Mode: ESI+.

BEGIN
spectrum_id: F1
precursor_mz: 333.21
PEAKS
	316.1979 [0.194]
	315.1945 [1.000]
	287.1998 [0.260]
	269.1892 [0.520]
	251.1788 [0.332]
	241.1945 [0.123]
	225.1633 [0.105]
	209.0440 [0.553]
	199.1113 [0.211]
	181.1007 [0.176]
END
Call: Probably not a sample metabolite as such: calcium adduct ion, CaC17H34O2Na+. Retention 43.7 min.

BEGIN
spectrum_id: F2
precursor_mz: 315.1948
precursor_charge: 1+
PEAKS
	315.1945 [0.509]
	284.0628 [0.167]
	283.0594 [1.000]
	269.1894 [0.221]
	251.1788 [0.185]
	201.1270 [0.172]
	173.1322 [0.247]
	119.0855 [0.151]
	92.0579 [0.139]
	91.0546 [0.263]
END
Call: By mass alone: 173.1322 C13H17+, 119.0855 C9H11+. Retention 44.0 min.

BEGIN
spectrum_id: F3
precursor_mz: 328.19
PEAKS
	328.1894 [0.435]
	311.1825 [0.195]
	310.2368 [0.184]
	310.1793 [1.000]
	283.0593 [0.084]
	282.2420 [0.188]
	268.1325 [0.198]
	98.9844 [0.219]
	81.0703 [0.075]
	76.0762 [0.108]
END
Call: Not annotated. Retention 44.0 min.

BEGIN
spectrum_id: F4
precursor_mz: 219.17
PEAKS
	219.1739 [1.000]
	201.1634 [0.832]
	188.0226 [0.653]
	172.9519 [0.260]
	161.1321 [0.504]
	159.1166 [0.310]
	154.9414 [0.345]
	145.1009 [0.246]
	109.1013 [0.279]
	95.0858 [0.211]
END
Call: Unassigned. Retention 44.1 min.

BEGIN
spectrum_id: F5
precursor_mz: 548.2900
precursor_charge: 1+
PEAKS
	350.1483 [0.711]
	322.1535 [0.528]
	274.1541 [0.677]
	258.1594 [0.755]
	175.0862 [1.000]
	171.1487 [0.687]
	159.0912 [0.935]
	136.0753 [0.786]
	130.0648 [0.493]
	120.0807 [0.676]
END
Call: By mass alone: 171.1487 C9H19N2O+, 159.0912 C10H11N2+, 136.0753 C8H10NO+, 130.0648 C9H8N+, 120.0807 C8H10N+. Commonly read as 159.0912 (tryptophan immonium), 136.0753 (tyrosine immonium), 130.0648 (indole methylene), though other structures fit. Retention 43.8 min.

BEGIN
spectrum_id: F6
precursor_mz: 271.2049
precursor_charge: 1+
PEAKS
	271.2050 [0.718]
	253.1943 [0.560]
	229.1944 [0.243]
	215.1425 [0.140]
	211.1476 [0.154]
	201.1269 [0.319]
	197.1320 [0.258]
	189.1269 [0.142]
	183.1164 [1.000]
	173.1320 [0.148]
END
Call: By mass alone: 173.1320 C13H17+. Retention 43.8 min.

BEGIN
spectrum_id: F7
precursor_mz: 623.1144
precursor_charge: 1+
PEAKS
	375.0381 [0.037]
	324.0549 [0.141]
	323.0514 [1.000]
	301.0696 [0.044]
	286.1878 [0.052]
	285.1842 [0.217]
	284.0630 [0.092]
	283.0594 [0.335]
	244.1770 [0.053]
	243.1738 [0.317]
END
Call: Not annotated. Retention 43.8 min.

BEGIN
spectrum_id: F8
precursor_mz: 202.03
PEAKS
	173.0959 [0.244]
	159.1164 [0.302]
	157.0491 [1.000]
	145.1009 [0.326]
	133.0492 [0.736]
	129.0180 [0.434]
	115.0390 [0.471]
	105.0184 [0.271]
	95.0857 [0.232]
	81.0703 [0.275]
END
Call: By mass alone: 157.0491 C7H9O4+, 133.0492 C5H9O4+, 129.0180 C5H5O4+, 115.0390 C5H7O3+. Retention 44.2 min.

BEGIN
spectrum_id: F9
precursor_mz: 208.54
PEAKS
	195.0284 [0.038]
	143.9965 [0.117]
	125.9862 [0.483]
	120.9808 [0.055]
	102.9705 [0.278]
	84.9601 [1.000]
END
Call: Reads as inorganic or metal-containing ion. Retention 43.9 min.

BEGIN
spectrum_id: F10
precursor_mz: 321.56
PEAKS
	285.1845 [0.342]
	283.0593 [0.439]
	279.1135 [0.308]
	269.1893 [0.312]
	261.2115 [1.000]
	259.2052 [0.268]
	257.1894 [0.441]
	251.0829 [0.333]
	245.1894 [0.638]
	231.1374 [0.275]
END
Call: Unassigned. Retention 44.0 min.

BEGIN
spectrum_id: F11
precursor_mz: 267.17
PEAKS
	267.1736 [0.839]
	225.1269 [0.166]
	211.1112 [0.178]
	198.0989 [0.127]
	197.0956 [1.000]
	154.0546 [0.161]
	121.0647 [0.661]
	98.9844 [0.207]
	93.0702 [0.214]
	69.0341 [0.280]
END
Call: By mass alone: 121.0647 C8H9O+, 93.0702 C7H9+. Retention 44.2 min.

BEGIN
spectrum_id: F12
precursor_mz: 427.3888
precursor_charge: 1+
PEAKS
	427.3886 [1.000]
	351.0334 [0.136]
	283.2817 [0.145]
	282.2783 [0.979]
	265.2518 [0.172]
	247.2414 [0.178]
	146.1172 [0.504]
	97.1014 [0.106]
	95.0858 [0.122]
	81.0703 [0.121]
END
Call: By mass alone: 146.1172 C7H16NO2+, 97.1014 C7H13+, 95.0858 C7H11+. Retention 44.2 min.

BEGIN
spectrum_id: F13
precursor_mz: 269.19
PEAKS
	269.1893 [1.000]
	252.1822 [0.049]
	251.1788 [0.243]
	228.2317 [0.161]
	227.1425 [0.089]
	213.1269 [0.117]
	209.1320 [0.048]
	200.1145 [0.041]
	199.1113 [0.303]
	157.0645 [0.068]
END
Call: Unknown. Retention 44.2 min.

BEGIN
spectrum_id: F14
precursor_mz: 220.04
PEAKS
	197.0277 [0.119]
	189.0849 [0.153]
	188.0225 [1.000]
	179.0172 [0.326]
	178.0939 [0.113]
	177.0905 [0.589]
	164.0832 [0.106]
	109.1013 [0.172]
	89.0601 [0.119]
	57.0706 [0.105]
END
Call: By mass alone: 89.0601 C4H9O2+. Retention 43.8 min.

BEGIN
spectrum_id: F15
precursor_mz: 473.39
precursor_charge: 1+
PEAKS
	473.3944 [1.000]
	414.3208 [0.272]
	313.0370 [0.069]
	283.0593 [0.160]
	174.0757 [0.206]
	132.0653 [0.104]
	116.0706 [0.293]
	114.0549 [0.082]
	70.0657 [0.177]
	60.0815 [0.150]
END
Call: By mass alone: 174.0757 C7H12NO4+, 132.0653 C5H10NO3+, 116.0706 C5H10NO2+, 114.0549 C5H8NO2+. Retention 43.8 min.

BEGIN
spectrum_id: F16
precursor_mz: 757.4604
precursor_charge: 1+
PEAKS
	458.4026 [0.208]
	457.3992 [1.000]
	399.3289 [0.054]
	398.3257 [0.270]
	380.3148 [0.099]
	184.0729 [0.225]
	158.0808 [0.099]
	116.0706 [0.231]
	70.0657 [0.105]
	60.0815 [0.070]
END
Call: By mass alone: 158.0808 C7H12NO3+, 116.0706 C5H10NO2+. Retention 43.9 min.

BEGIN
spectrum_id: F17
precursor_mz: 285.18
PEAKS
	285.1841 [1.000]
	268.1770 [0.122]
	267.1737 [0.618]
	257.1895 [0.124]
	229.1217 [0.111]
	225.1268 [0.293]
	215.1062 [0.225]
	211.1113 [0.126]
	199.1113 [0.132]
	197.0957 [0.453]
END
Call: No confident match or formula. Retention 44.1 min.

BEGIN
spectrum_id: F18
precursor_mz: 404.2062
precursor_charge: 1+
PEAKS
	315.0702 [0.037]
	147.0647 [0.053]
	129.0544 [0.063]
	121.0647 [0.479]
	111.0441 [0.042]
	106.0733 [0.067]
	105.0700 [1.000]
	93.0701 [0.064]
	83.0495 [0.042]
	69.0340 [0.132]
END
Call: By mass alone: 147.0647 C6H11O4+, 129.0544 C6H9O3+, 121.0647 C8H9O+, 105.0700 C8H9+, 93.0701 C7H9+. Retention 44.0 min.

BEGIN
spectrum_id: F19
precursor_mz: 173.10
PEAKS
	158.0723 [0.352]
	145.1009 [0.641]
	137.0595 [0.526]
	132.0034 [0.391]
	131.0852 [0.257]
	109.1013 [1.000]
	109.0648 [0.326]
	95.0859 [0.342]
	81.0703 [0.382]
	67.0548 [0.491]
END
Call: By mass alone: 109.1013 C8H13+, 95.0859 C7H11+. Retention 44.0 min.

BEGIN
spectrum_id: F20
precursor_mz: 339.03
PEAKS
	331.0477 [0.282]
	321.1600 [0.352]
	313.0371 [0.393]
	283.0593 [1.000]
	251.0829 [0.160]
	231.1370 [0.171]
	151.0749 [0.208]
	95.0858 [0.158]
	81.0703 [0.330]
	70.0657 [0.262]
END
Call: By mass alone: 95.0858 C7H11+. Retention 44.0 min.

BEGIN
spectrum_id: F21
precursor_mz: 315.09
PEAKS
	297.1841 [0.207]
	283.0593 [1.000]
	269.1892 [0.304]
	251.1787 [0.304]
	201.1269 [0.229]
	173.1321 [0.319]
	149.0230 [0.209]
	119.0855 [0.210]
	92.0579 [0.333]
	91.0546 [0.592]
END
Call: By mass alone: 173.1321 C13H17+, 119.0855 C9H11+, 91.0546 C7H7+. Commonly read as 91.0546 (benzyl or tropylium), though other structures fit. Retention 43.7 min.

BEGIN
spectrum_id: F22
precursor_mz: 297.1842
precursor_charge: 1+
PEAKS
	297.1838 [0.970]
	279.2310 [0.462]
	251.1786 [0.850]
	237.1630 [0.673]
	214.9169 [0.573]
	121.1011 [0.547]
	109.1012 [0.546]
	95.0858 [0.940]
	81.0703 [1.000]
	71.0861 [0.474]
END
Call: By mass alone: 109.1012 C8H13+, 95.0858 C7H11+. Retention 43.8 min.

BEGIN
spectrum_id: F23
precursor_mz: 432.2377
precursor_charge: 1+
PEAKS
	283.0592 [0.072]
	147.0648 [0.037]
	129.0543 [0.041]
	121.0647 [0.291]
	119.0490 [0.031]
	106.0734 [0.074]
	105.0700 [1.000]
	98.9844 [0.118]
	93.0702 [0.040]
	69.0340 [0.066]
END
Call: By mass alone: 121.0647 C8H9O+, 105.0700 C8H9+. Retention 44.1 min.

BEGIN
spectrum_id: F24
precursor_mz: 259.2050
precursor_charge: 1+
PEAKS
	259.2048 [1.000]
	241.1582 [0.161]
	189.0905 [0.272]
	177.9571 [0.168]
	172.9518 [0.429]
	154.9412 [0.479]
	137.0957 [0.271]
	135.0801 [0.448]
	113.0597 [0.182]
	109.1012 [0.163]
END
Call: By mass alone: 137.0957 C9H13O+, 135.0801 C9H11O+, 109.1012 C8H13+. Retention 43.9 min.

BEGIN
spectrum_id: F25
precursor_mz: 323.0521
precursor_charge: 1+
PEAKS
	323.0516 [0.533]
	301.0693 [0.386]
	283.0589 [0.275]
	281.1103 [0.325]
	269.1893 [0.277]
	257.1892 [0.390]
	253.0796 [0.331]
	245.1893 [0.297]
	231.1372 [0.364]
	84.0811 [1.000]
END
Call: By mass alone: 84.0811 C5H10N+. Commonly read as 84.0811 (lysine or pipecolate immonium), though other structures fit. Retention 43.8 min.

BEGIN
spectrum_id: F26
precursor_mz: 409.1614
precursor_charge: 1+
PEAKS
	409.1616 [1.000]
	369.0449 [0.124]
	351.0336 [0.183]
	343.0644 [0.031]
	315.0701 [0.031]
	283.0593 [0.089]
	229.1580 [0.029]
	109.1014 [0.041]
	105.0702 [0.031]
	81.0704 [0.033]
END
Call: By mass alone: 109.1014 C8H13+, 105.0702 C8H9+. Retention 44.1 min.

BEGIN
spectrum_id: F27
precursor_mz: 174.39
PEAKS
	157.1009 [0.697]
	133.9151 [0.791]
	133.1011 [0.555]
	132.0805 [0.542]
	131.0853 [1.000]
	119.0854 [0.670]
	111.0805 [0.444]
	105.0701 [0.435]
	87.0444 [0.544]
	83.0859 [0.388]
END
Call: No annotation. Retention 43.9 min.

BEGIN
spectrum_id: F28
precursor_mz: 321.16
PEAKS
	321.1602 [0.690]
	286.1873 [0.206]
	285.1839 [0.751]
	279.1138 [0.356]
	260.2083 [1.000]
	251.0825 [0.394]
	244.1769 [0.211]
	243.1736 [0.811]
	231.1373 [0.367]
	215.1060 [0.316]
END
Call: Probably not a sample metabolite as such: calcium adduct ion, CaC13H29O6+. Retention 43.7 min.

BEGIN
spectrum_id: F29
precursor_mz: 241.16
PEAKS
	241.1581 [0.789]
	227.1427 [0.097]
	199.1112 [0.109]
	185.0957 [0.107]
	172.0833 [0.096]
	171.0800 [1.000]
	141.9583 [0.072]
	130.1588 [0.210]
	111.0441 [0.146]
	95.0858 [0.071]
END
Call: By mass alone: 95.0858 C7H11+. Retention 43.7 min.

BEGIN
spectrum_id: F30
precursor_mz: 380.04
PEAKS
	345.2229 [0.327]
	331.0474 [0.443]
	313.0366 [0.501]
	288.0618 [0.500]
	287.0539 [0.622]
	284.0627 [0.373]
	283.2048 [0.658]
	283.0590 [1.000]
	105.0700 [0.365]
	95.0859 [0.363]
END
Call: By mass alone: 105.0700 C8H9+. Retention 43.9 min.

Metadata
Organism: Aspergillus wentii
MS platform: Q Exactive
Project: FAC-MS A terreus
MassIVE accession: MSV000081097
